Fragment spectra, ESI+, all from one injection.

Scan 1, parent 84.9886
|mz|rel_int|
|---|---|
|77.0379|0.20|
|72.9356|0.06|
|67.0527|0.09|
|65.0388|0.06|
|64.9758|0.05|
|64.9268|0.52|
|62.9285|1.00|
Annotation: Likely inorganic or metal-containing ion. Confidence 0.80. It comes off at 9.9 min.

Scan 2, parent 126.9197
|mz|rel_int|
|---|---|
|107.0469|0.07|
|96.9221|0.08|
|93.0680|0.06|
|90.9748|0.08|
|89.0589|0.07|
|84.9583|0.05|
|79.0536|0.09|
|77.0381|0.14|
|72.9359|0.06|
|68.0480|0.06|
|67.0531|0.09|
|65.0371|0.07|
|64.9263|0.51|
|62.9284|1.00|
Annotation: Likely inorganic or metal-containing ion. Confidence 0.80. It comes off at 9.8 min.

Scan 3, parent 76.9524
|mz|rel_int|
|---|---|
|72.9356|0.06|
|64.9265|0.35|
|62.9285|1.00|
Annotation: Likely inorganic or metal-containing ion. Confidence 0.80. It comes off at 9.3 min.

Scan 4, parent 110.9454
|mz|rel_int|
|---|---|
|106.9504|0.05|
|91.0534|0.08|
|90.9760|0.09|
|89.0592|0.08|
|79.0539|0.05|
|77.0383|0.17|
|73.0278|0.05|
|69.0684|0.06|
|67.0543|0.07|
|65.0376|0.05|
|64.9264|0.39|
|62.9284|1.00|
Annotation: Likely inorganic or metal-containing ion. A better scan would help confirm this. Confidence 0.75. It comes off at 9.9 min.

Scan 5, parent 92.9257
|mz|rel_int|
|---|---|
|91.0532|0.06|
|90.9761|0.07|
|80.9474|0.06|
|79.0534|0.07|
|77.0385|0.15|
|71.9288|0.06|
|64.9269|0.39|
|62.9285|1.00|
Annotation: Likely inorganic or metal-containing ion. Confidence 0.80. It comes off at 9.7 min.

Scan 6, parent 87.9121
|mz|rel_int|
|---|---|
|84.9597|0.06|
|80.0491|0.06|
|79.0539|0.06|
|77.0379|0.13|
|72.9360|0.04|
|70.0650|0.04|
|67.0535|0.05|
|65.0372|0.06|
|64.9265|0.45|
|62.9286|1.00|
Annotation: Likely inorganic or metal-containing ion. Confidence 0.80. It comes off at 9.4 min.

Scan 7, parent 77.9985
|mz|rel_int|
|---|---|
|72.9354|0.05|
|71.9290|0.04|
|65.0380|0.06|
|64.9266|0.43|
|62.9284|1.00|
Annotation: Likely inorganic or metal-containing ion. Confidence 0.80. It comes off at 9.5 min.

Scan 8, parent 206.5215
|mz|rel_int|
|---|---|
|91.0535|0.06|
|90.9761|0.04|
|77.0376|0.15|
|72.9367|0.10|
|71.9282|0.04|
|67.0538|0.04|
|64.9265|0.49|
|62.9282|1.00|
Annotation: Likely inorganic or metal-containing ion. Confidence 0.65. It comes off at 9.4 min.

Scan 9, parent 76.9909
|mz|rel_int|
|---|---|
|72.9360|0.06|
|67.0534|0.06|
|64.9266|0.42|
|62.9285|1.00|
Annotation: Likely inorganic or metal-containing ion. Confidence 0.80. It comes off at 9.8 min.

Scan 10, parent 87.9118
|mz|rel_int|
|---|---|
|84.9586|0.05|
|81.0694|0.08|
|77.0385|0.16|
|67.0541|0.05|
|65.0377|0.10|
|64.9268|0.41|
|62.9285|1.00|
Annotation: Likely inorganic or metal-containing ion. Confidence 0.80. It comes off at 10.0 min.

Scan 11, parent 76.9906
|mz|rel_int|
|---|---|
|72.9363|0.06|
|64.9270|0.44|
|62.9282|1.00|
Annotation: Likely inorganic or metal-containing ion. Confidence 0.80. It comes off at 9.8 min.

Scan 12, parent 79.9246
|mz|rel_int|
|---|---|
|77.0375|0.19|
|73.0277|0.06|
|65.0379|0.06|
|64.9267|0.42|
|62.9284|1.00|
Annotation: Likely inorganic or metal-containing ion. Confidence 0.80. It comes off at 9.9 min.

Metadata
MS platform: 6540 Q-TOF LC/MS
Preparation in this study: Purified toxin standards analysed by reverse-phase LC-MS/MS on an Agilent 6540 Q-TOF.
Material: azaspiracid AZA-10
Run type: standard
Study: MetaboLights MTBLS599 - GNPS Marine toxins spectral database for dereplication purpose
Repository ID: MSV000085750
